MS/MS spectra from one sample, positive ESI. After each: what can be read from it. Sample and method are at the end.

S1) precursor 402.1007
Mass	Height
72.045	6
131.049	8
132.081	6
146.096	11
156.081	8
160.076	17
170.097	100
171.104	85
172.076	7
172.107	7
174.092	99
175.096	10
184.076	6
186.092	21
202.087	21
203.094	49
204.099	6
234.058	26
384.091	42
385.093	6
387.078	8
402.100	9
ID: Ion formula probably C20H20NO6S+. Retention time: 23.3 min.
Peaks:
- 72.045: C3H6NO+
- 131.049: C9H7O+
- 132.081: C9H10N+
- 146.096: C10H12N+
- 156.081: C11H10N+
- 160.076: C10H10NO+
- 172.076: C11H10NO+
- 184.076: C12H10NO+
- 186.092: C12H12NO+
- 202.087: C12H12NO2+
- 203.094: C12H13NO2+•
- 384.091: C20H18NO5S+ (H2O lost)
- 402.100: precursor

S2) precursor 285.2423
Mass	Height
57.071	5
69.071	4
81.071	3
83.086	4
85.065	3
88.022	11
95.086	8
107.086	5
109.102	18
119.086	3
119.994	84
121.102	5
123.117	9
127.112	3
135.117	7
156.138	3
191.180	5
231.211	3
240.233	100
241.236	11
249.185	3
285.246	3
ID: Ion formula probably C17H33O3+. Much of the strong signal is not assigned to this ion. Retention time: 23.2 min.

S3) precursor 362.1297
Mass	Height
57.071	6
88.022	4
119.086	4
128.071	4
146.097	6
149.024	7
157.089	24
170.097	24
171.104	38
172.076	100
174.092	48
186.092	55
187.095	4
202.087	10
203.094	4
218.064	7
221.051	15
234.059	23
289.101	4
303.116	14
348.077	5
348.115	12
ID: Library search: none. Formula: undetermined. By mass alone: 146.097 C10H12N+, 57.071 C4H9+. Retention time: 23.2 min.

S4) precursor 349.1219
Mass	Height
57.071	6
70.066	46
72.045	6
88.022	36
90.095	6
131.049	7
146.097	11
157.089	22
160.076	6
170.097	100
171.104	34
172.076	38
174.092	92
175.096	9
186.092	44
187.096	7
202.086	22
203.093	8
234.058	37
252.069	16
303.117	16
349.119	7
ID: Tentatively CN(C)c1cccc2c(S(=O)(=O)N3CCCC3C(=O)O)cccc12 or a related isomer (C17H20N2O4S, [M+H]+). Class: Naphthalenes. Retention time: 23.3 min.
Peaks:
- 57.071: C4H9+
- 70.066: C4H8N+
- 72.045: C3H6NO+
- 88.022: C3H6NS+
- 131.049: C9H7O+
- 146.097: C10H12N+
- 157.089: C11H11N+•
- 160.076: C10H10NO+
- 172.076: C11H10NO+
- 186.092: C12H12NO+
- 202.086: C12H12NO2+
- 303.117: C16H19N2O2S+ (CH2O2 lost)
- 349.119: precursor
Possible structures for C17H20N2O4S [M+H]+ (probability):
- CN(C)c1cccc2c(S(=O)(=O)N3CCCC3C(=O)O)cccc12 36%
- not listed 64%

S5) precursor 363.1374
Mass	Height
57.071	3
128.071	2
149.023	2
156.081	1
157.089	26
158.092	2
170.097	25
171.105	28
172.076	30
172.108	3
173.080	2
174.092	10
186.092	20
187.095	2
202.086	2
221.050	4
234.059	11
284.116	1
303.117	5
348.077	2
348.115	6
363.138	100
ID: Ion C18H23N2O4S+, likely [M+H]+ of C18H22N2O4S; structure open. Retention time: 23.3 min.
Peaks:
- 57.071: C4H9+
- 128.071: C6H10NO2+
- 149.023: C8H5O3+
- 157.089: C11H11N+•
- 172.076: C11H10NO+
- 186.092: C12H12NO+
- 234.059: C12H12NO2S+
- 303.117: C16H19N2O2S+ (C2H4O2 lost)
- 348.115: C17H20N2O4S+•
- 363.138: precursor

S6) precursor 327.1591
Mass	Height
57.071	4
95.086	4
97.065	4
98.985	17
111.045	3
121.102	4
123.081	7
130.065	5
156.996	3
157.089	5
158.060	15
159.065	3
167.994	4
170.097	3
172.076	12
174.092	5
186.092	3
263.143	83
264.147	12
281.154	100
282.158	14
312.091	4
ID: Ion C20H23O4+, likely [M+H]+ of C20H22O4; structure open. Retention time: 23.2 min.
Peaks:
- 57.071: C4H9+
- 123.081: C8H11O+
- 263.143: C19H19O+ (CH2O2 + H2O lost)
- 281.154: C19H21O2+ (CH2O2 lost)

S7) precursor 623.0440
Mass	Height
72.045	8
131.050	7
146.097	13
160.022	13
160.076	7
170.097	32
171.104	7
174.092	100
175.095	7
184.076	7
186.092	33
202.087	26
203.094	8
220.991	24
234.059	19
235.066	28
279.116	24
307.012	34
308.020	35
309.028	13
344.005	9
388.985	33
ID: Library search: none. Formula: undetermined. By mass alone: 146.097 C10H12N+, 72.045 C3H6NO+. Retention time: 23.2 min.

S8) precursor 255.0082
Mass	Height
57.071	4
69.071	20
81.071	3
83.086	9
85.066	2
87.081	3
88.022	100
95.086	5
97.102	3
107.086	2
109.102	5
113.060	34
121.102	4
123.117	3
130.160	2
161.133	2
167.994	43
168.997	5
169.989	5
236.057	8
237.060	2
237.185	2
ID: Ion C10H11N2S3+, likely [M+H]+ of C10H10N2S3; structure open. Class: Benzothiazoles. Retention time: 23.2 min.
Peaks:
- 88.022: C3H6NS+
- 167.994: C7H6NS2+ (C3H5NS lost)
Possible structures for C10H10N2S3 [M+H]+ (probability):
- 1,3-benzothiazol-2-yl N,N-dimethylcarbamodithioate, CN(C)C(=S)Sc1nc2ccccc2s1 26%
- c1ccc2sc(SC3NCCS3)nc2c1 (in silico) 3%
- not listed 71%

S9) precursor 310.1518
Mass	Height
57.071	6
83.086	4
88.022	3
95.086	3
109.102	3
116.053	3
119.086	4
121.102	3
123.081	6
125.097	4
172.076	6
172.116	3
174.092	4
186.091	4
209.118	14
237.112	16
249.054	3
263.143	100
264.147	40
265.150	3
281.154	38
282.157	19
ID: Ion formula probably C20H21O3+. What was isolated is the M+1 isotope of that ion. Retention time: 23.2 min.

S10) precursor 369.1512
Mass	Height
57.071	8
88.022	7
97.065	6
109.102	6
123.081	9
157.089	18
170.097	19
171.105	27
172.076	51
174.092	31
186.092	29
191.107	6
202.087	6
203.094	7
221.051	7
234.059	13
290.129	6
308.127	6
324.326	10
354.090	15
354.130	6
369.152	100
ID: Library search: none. Formula: undetermined. By mass alone: 123.081 C8H11O+, 109.102 C8H13+, 97.065 C6H9O+, 57.071 C4H9+. Retention time: 23.2 min.

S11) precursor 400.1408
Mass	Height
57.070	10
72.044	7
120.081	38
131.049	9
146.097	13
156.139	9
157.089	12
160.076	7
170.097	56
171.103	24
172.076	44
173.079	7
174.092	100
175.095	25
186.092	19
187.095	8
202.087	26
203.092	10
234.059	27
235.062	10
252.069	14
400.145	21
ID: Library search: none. Formula candidates: C16H27NNaO7S+ 0.13. By mass alone: 146.097 C10H12N+, 120.081 C8H10N+, 72.044 C3H6NO+, 57.070 C4H9+. Retention time: 23.2 min.

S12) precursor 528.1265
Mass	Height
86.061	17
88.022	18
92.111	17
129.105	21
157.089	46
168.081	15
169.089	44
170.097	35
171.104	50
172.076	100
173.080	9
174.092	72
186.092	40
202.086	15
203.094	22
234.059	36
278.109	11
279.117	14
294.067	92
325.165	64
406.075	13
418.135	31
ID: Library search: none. Formula candidates: C25H26N3O6S2+ 0.14. By mass alone: 86.061 C4H8NO+. Retention time: 23.2 min.

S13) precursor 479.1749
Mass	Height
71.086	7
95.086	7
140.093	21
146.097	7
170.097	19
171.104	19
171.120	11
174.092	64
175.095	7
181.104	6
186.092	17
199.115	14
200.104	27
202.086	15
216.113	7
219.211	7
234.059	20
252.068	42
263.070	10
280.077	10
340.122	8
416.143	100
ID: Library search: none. Formula: undetermined. By mass alone: 146.097 C10H12N+, 95.086 C7H11+, 71.086 C5H11+. Retention time: 23.2 min.

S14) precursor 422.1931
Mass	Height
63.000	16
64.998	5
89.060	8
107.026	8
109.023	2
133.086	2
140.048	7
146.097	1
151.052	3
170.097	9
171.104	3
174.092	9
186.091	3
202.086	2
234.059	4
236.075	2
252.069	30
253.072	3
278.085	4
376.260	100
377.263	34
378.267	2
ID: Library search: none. Formula: undetermined. By mass alone: 89.060 C4H9O2+. Retention time: 23.2 min.

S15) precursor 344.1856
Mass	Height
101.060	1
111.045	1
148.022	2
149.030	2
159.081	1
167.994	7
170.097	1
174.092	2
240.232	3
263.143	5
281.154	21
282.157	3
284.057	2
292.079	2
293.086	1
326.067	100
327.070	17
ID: Ion formula probably C20H26NO4+. Another ion of the same compound would help confirm this. Much of the strong signal is not assigned to this ion. Retention time: 23.2 min.

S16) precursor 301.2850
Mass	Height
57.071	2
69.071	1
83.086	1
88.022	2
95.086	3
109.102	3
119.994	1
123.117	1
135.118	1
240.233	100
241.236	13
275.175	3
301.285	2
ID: Tentatively lauramidopropyl dimethylamine oxide, CCCCCCCCCCCC(=O)NCCC[N+](C)(C)[O-] or a related isomer (C17H36N2O2, [M+H]+). Class: Fatty Acyls. Retention time: 23.3 min.
Peaks:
- 240.233: C15H30NO+ (C2H7NO lost)
- 301.285: precursor
Possible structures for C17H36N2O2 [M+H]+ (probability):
- lauramidopropyl dimethylamine oxide, CCCCCCCCCCCC(=O)NCCC[N+](C)(C)[O-] 44%
- not listed 56%

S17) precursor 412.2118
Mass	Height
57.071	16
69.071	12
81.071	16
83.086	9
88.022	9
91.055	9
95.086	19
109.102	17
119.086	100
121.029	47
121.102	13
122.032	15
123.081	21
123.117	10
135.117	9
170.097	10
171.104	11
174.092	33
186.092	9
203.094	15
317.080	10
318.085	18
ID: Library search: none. Formula: undetermined. By mass alone: 135.117 C10H15+, 123.117 C9H15+, 123.081 C8H11O+, 121.102 C9H13+, 119.086 C9H11+, 109.102 C8H13+, 95.086 C7H11+, 91.055 C7H7+, 83.086 C6H11+, 81.071 C6H9+, 69.071 C5H9+, 57.071 C4H9+. Retention time: 23.2 min.

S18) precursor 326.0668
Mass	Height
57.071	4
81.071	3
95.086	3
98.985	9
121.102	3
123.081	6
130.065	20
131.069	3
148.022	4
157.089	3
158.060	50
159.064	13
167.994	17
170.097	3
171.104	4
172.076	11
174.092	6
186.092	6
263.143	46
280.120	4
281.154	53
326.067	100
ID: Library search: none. Formula: undetermined. By mass alone: 130.065 C9H8N+, 123.081 C8H11O+, 121.102 C9H13+, 95.086 C7H11+, 81.071 C6H9+, 57.071 C4H9+. Retention time: 23.2 min.

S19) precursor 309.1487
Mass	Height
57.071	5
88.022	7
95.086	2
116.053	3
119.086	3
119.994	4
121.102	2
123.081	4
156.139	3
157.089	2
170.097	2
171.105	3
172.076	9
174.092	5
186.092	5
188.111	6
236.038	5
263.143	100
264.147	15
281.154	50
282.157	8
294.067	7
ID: Ion formula probably C20H21O3+. Retention time: 23.2 min.
Peaks:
- 57.071: C4H9+
- 123.081: C8H11O+
- 263.143: C19H19O+ (CH2O2 lost)
- 281.154: C19H21O2+ (CO lost)

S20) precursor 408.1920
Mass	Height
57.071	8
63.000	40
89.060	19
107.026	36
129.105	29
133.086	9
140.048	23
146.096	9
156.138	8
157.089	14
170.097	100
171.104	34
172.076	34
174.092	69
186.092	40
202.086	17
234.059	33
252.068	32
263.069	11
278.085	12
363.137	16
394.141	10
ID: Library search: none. Formula: undetermined. By mass alone: 133.086 C6H13O3+, 89.060 C4H9O2+, 57.071 C4H9+. Retention time: 23.3 min.

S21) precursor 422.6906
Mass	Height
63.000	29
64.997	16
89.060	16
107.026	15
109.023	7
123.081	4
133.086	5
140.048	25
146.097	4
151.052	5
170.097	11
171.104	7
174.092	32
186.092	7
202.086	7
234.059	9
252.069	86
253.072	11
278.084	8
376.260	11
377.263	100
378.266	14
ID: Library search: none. Formula: undetermined. By mass alone: 133.086 C6H13O3+, 89.060 C4H9O2+. Retention time: 23.2 min.

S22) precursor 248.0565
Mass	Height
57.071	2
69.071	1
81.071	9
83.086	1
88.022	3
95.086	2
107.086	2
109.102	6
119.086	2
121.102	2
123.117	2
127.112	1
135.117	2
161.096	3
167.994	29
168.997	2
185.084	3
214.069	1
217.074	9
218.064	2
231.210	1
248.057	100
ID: Ion formula probably C13H14NS2+. Retention time: 23.2 min.
Peaks:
- 57.071: C4H9+
- 69.071: C5H9+
- 81.071: C6H9+
- 88.022: C3H6NS+
- 95.086: C7H11+
- 107.086: C8H11+
- 119.086: C9H11+
- 167.994: C7H6NS2+ (C6H8 lost)
- 214.069: C13H12NS+ (H2S lost)
- 248.057: precursor
Possible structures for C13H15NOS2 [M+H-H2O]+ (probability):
- 2-(1,3-benzothiazol-2-ylsulfanyl)cyclohexan-1-ol, OC1CCCCC1Sc1nc2ccccc2s1 20%
- not listed 80%

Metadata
Source given for the study: environmental samples
Method: amino acid targeted analysis
Material: fracking fluid
Dataset: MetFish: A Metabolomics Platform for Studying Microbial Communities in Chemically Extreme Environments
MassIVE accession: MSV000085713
